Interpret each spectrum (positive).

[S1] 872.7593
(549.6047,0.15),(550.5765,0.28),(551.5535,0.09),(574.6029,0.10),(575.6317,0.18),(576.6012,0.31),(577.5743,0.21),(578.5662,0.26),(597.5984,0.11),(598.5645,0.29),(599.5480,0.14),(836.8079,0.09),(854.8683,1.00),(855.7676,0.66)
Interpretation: Ion formula probably C55H100NO6+. The selected precursor is its M+2 isotope peak. RT 26.9 min.

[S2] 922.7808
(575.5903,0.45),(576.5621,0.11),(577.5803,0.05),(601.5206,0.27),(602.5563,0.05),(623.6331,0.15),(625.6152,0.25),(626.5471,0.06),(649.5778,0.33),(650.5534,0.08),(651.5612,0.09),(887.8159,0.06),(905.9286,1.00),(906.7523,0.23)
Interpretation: Ion formula probably C59H104NO6+. A better scan would help confirm this. RT 26.9 min.

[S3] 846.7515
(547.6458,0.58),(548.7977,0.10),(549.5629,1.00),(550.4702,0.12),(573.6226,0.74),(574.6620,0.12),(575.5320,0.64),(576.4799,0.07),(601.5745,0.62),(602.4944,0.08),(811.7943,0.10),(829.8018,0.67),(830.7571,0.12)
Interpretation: Ion formula probably C53H100NO6+. RT 27.0 min.

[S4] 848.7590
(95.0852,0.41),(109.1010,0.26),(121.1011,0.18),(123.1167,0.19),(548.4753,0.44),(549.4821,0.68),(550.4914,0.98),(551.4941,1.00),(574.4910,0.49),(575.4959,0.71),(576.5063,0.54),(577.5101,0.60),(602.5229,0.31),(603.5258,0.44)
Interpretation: Composition C53H100NO6+; not identified further. The selected precursor is its M+2 isotope peak. RT 27.1 min.

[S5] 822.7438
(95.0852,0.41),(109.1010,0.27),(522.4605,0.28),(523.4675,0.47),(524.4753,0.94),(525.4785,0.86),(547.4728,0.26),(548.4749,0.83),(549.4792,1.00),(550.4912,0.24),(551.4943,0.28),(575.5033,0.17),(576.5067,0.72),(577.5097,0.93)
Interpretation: Composition C51H98NO6+; not identified further. The selected precursor is its M+2 isotope peak. RT 27.1 min.

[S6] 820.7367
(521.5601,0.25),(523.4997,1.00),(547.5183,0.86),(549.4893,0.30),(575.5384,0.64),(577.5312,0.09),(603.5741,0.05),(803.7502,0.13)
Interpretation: Composition C51H98NO6+; not identified further. A better scan would help confirm this. RT 27.1 min.

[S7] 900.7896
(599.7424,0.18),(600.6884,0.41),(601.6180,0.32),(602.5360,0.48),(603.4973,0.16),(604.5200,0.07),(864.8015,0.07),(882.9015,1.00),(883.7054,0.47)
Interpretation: Ion formula probably C57H104NO6+. The selected precursor is its M+2 isotope peak. RT 27.2 min.

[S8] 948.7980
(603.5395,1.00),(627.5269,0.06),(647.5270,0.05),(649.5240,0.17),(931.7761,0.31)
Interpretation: Composition C61H106NO6+; not identified further. A better scan would help confirm this. RT 27.3 min.

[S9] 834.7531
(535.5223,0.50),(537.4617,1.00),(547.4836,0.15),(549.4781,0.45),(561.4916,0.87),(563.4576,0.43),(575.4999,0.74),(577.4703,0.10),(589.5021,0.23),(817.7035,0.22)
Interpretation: Composition C52H100NO6+; not identified further. RT 27.3 min.

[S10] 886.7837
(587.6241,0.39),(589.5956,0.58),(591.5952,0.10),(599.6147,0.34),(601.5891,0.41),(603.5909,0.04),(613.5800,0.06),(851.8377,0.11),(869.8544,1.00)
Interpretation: Ion formula probably C56H104NO6+. RT 27.4 min.

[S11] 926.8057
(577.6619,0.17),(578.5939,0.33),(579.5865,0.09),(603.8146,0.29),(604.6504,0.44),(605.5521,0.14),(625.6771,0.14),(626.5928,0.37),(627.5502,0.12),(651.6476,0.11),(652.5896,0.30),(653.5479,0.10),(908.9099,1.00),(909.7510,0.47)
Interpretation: Ion formula probably C59H106NO6+. The selected precursor is its M+2 isotope peak. RT 27.4 min.

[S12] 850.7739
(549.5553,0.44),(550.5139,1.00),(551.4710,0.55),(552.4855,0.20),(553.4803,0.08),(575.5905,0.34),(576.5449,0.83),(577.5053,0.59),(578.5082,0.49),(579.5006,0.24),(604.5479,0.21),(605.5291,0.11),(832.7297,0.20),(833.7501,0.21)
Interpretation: Ion formula probably C53H102NO6+. The selected precursor is its M+2 isotope peak. RT 27.5 min.

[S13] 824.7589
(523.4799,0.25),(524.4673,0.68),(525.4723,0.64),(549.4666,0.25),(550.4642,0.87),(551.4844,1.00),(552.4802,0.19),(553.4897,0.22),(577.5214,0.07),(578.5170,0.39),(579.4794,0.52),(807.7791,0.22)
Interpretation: Ion formula probably C51H100NO6+. The selected precursor is its M+2 isotope peak. RT 27.5 min.

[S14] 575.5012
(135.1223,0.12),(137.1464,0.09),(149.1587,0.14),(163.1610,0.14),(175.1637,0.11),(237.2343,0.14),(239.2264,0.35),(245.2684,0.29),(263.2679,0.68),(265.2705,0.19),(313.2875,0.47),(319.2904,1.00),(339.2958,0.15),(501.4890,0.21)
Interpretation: Composition C37H67O4+; not identified further. A better scan would help confirm this. Some main peaks are unassigned, so the spectrum may be mixed. RT 27.6 min.

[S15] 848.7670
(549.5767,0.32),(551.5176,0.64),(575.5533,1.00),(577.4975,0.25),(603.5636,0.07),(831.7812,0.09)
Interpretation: Composition C53H102NO6+; not identified further. A better scan would help confirm this. RT 27.6 min.

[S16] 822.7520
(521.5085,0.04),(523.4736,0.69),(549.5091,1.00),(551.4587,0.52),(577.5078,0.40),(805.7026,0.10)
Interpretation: Ion formula probably C51H100NO6+. A better scan would help confirm this. RT 27.6 min.

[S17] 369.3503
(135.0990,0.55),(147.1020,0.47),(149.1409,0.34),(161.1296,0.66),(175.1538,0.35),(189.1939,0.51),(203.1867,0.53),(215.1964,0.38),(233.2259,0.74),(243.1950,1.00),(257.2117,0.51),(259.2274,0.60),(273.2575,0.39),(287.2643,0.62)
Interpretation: Composition C27H45+; not identified further. A better scan would help confirm this. Some main peaks are unassigned, so the spectrum may be mixed. RT 27.6 min.

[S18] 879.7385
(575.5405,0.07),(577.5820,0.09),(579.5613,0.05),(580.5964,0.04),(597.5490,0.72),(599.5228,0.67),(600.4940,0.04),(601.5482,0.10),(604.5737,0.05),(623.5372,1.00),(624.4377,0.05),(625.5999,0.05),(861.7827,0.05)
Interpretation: C55H100NaO6+; most likely C55H100O6 as [M+Na]+. No structure assigned. Class: Glycerolipids. A better scan would help confirm this. Estimated probability 0.92. RT 27.6 min.
Peak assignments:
- m/z 599.5228 C36H71O6+
- m/z 575.5405 C38H71O3+

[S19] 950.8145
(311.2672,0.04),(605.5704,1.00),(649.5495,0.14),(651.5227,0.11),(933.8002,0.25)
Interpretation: Composition C61H108NO6+; not identified further. A better scan would help confirm this. RT 27.7 min.

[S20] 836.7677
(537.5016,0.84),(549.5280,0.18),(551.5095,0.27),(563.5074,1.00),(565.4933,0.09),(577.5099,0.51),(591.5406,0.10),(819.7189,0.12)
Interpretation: Composition C52H102NO6+; not identified further. A better scan would help confirm this. RT 27.8 min.

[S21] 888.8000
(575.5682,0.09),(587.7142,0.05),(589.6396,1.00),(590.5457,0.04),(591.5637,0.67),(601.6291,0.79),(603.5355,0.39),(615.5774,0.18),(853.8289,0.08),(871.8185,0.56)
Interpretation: Ion formula probably C56H106NO6+. A better scan would help confirm this. RT 27.8 min.

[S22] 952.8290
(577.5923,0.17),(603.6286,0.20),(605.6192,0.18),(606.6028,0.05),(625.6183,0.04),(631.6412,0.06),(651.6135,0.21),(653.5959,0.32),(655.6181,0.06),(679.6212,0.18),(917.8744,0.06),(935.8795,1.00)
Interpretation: Composition C61H110NO6+; not identified further. A better scan would help confirm this. RT 27.8 min.

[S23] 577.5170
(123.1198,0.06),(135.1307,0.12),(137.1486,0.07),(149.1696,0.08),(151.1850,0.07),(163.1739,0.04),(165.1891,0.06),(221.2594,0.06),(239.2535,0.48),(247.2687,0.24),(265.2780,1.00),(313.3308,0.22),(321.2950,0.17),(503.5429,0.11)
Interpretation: Composition C37H69O4+; not identified further. A better scan would help confirm this. RT 28.0 min.

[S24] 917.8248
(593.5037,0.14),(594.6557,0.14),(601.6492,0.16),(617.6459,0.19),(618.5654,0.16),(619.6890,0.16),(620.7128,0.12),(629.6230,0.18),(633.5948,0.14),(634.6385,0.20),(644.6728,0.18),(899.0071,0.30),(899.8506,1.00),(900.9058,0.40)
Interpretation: Ion formula probably C57H109N2O6+. A better scan would help confirm this. RT 28.0 min.

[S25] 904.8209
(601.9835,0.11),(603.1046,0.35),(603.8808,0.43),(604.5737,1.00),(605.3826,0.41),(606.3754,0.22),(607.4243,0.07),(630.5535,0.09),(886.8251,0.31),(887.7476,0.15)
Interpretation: Ion formula probably C57H108NO6+. The selected precursor is its M+2 isotope peak. RT 28.0 min.

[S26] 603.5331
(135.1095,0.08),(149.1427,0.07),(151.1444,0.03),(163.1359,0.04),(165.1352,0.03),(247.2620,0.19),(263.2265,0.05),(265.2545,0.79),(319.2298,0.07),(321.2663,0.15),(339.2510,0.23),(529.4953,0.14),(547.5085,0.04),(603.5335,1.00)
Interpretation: Ion formula probably C39H71O4+. RT 28.0 min.

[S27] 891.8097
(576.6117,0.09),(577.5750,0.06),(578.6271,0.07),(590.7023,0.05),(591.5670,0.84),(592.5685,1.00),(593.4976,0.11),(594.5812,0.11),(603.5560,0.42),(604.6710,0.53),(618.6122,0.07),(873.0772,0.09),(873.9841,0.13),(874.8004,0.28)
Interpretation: Ion formula probably C55H107N2O6+. This ion alone may not settle the call. RT 28.0 min.

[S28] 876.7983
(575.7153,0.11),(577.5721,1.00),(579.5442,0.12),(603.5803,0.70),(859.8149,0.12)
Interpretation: Composition C55H106NO6+; not identified further. A better scan would help confirm this. RT 28.1 min.

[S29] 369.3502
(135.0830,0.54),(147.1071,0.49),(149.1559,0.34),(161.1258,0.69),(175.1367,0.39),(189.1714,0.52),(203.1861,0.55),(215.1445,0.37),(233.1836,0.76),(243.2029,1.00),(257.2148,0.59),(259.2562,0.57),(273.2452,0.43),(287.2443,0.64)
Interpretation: Composition C27H45+; not identified further. A better scan would help confirm this. Some main peaks are unassigned, so the spectrum may be mixed. RT 28.1 min.

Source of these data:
Source: Homo sapiens
Sample: extract: modified Folch chloroform/methanol; material: plasma; method: LC-MS positive mode, Orbitrap Velos, CSH column
Project: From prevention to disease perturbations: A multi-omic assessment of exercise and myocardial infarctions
